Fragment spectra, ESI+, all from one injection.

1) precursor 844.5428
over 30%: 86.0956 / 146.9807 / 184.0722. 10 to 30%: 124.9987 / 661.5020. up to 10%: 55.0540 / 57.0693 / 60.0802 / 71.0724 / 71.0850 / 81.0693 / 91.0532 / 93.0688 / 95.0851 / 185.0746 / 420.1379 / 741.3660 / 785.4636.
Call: By mass alone: 95.0851 C7H11+, 91.0532 C7H7+, 86.0956 C5H12N+, 81.0693 C6H9+, 71.0850 C5H11+, 57.0693 C4H9+. RT 14.3 min.

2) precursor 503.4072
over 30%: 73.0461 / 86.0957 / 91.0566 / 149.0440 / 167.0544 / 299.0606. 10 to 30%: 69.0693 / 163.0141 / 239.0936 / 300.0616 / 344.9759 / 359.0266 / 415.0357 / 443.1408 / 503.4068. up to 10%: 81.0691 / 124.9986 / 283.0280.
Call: Likely siloxane background ion. RT 14.4 min.

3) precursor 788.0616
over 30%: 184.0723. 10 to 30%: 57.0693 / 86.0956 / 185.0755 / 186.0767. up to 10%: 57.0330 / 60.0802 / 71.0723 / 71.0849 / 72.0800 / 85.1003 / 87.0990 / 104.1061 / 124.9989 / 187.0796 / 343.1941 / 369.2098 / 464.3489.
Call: By mass alone: 104.1061 C5H14NO+, 86.0956 C5H12N+, 71.0849 C5H11+, 57.0693 C4H9+. RT 14.3 min.

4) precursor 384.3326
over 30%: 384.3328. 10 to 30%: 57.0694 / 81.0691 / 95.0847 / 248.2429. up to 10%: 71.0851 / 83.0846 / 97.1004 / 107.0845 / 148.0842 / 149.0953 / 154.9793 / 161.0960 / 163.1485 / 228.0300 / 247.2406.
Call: Tentatively 3,5-cholestadien-7-one, CC(C)CCCC(C)C1CCC2C3C(=O)C=C4C=CCCC4(C)C3CCC12C or a related isomer (C27H42O, [M+H]+). Class: Steroids and steroid derivatives. The selected precursor is its M+1 isotope peak. RT 14.3 min.

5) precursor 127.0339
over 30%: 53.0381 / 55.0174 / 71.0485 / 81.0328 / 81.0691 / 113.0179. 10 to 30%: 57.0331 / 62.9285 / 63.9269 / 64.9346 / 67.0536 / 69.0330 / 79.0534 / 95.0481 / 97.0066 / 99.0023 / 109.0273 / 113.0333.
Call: Precursor loses C2H4 to 99.0023. By mass alone: 71.0485 C4H7O+, 53.0381 C4H5+. RT 14.3 min.

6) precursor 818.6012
over 30%: 184.0725 [C5H15NO4P+]. 10 to 30%: 86.0958 [C5H12N+] / 146.9810 / 185.0758 / 637.4779. up to 10%: 60.0804 / 67.0537 / 71.0724 / 81.0693 / 87.0992 / 95.0847 / 98.9836 / 104.1063 / 124.9991 [C2H6O4P+] / 186.0769 / 638.4781 / 761.4713.
Call: C48H85NO7P+; most likely C48H84NO7P as [M+H]+. No structure assigned. Class: Glycerophospholipids. RT 14.3 min.

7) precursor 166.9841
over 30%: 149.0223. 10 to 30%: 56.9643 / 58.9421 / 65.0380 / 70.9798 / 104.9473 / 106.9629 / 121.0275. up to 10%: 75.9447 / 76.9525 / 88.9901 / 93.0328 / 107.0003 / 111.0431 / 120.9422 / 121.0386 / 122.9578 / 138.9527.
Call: Likely inorganic or metal-containing ion. This scan alone may not settle the call. RT 14.4 min.

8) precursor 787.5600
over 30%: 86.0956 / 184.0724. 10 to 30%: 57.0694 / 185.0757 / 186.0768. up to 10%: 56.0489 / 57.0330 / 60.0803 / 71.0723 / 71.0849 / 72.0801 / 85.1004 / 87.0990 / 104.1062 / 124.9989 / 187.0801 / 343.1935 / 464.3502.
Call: By mass alone: 104.1062 C5H14NO+, 86.0956 C5H12N+, 85.1004 C6H13+, 71.0849 C5H11+, 57.0694 C4H9+. RT 14.3 min.

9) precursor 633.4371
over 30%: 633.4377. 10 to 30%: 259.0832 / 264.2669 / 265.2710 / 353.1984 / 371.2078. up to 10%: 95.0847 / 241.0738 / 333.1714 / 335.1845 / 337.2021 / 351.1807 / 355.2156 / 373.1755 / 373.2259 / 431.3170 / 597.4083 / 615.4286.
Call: By mass alone: 95.0847 C7H11+. RT 14.3 min.

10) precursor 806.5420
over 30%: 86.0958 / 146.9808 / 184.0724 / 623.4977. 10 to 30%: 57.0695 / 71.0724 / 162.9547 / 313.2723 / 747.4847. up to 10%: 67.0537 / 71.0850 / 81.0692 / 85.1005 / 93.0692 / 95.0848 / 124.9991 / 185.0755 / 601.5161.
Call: By mass alone: 95.0848 C7H11+, 93.0692 C7H9+, 86.0958 C5H12N+, 85.1005 C6H13+, 81.0692 C6H9+, 71.0850 C5H11+, 67.0537 C5H7+, 57.0695 C4H9+. RT 14.3 min.

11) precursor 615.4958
over 30%: 57.0694 [C4H9+] / 71.0849 [C5H11+] / 105.0327 [C7H5O+]. 10 to 30%: 149.0223 [C8H5O3+] / 264.2676 / 319.0100. up to 10%: 67.0537 [C5H7+] / 81.0691 [C6H9+] / 95.0847 [C7H11+] / 196.9733 / 198.9687 / 263.0569 / 265.2708 / 320.0098 / 321.0055 / 344.9889 / 345.9897 / 346.9847.
Call: Tentative composition C39H67O5+. RT 14.4 min.

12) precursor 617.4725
over 30%: 339.2492 [C20H35O4+]. 10 to 30%: 345.2086. up to 10%: 57.0695 / 71.0850 / 86.0957 / 95.0850 / 124.9989 / 163.0147 / 184.0725 / 222.9903 / 241.0015 / 337.2336 [C20H33O4+] / 340.2512 / 353.1244 / 357.2474 / 371.2248 / 478.3276 / 504.3430.
Call: Tentative composition C36H66NaO6+. This ion alone may not settle the call. RT 14.4 min.

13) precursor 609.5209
over 30%: 55.0538 [C4H7+] / 57.0694 [C4H9+] / 67.0536 [C5H7+] / 69.0328 [C4H5O+] / 69.0692 [C5H9+] / 79.0535 [C6H7+] / 81.0691 [C6H9+] / 83.0847 [C6H11+] / 91.0534 [C7H7+] / 93.0690 [C7H9+] / 95.0847 [C7H11+] / 97.0639 [C6H9O+] / 105.0690 [C8H9+] / 107.0846 [C8H11+] / 109.1003 [C8H13+] / 119.0846 [C9H11+] / 121.1002 [C9H13+] / 279.2668 [C19H35O+].
Call: Tentative composition C41H69O3+. RT 14.3 min.

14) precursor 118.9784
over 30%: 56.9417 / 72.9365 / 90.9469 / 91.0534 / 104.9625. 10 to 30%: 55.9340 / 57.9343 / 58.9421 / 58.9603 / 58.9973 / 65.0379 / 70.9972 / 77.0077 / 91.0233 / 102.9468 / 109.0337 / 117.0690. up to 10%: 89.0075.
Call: Probably not a sample metabolite as such: iron adduct ion, FeC2H7O2+. RT 14.4 min.

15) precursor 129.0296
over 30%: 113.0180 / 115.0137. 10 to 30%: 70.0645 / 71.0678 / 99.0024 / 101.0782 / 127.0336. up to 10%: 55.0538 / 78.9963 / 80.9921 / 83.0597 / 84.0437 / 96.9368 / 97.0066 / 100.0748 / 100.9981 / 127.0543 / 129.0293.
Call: Probably not a sample metabolite as such: magnesium adduct ion, MgC6H5N2+. RT 14.4 min.

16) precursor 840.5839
over 30%: 86.0956 [C5H12N+] / 146.9808 [C2H5NaO4P+] / 184.0724. 10 to 30%: 55.0537 [C4H7+] / 69.0692 [C5H9+] / 83.0848 [C6H11+] / 97.1004 [C7H13+] / 657.5219. up to 10%: 57.0694 [C4H9+] / 60.0803 / 67.0535 / 71.0723 / 71.0848 / 81.0692 / 95.0846 / 111.1159 / 124.9989 / 781.5126.
Call: Tentative composition C48H84NNaO7P+. Class: Glycerophospholipids. RT 14.4 min.

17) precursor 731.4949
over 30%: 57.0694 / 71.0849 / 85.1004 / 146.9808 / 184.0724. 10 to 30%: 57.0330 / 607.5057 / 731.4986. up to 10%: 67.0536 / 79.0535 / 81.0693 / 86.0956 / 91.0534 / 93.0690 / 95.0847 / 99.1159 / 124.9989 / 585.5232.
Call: By mass alone: 86.0956 C5H12N+, 85.1004 C6H13+, 71.0849 C5H11+, 57.0694 C4H9+, 57.0330 C3H5O+. RT 14.3 min.

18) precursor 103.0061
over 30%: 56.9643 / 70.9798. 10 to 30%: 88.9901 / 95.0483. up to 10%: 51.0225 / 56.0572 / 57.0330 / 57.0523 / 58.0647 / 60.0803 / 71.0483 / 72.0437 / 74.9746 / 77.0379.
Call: Probably not a sample metabolite as such: calcium adduct ion, CaC2H7O2+. RT 14.3 min.

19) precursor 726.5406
over 30%: 57.0330 [C3H5O+] / 57.0694 [C4H9+] / 71.0849 [C5H11+] / 85.1004 [C6H13+]. 10 to 30%: 58.0728 / 86.1037 / 586.5248. up to 10%: 58.0366 / 67.0537 [C5H7+] / 69.0692 [C5H9+] / 72.0882 / 75.0434 [C3H7O2+] / 81.0692 [C6H9+] / 91.0536 / 99.1160 [C7H15+] / 105.0692 [C8H9+] / 330.2776 [C22H36NO+] / 331.2812 [C19H39O4+].
Call: Tentative composition C41H77NO7P+. RT 14.4 min.

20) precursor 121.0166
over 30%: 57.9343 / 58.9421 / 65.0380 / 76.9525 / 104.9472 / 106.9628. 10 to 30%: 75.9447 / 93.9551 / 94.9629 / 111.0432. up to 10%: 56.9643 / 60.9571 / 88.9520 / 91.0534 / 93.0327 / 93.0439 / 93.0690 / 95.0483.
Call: Likely inorganic or metal-containing ion. RT 14.3 min.

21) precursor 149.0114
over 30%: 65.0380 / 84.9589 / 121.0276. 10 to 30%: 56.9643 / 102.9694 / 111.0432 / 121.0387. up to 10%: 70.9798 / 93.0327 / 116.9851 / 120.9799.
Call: Probably not a sample metabolite as such: calcium adduct ion, CaC3H9O4+. This scan alone may not settle the call. RT 14.3 min.

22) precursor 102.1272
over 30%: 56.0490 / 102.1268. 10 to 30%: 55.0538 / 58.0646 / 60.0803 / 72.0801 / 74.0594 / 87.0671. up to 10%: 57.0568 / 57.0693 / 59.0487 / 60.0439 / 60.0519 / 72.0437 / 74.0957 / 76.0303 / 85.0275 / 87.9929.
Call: C6H16N+; most likely C6H15N as [M+H]+. No structure assigned. RT 14.3 min.

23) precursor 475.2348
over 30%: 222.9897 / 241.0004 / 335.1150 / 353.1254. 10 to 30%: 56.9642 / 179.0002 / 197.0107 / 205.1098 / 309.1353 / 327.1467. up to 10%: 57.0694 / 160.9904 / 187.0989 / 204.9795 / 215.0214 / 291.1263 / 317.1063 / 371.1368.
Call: By mass alone: 57.0694 C4H9+. RT 14.4 min.

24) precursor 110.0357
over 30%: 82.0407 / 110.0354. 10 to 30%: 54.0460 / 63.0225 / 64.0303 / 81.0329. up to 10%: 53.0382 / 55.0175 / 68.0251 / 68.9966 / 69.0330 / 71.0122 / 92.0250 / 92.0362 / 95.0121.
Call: Precursor loses H2O to 92.0250, CO to 82.0407, CH2O2 to 64.0303. By mass alone: 95.0121 C5H3O2+, 81.0329 C5H5O+, 69.0330 C4H5O+, 63.0225 C5H3+, 55.0175 C3H3O+, 53.0382 C4H5+. RT 14.4 min.

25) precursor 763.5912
over 30%: 184.0724 [C5H15NO4P+] / 185.0756. 10 to 30%: 86.0958 [C5H12N+] / 186.0769. up to 10%: 60.0804 / 71.0725 / 87.0992 / 98.9836 / 104.1062 / 124.9991 [C2H6O4P+] / 126.0026 / 127.0035 / 187.0800.
Call: Tentative composition C41H84N2O8P+. RT 14.4 min.

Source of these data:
Source: Homo sapiens
Acquired on: Orbitrap Fusion Lumos
This injection: material: plasma (NIST RM 8231 suite); method: C18 HSS T3, positive mode; extract: cold ethanol protein precipitation; group: suite 3 material A
Data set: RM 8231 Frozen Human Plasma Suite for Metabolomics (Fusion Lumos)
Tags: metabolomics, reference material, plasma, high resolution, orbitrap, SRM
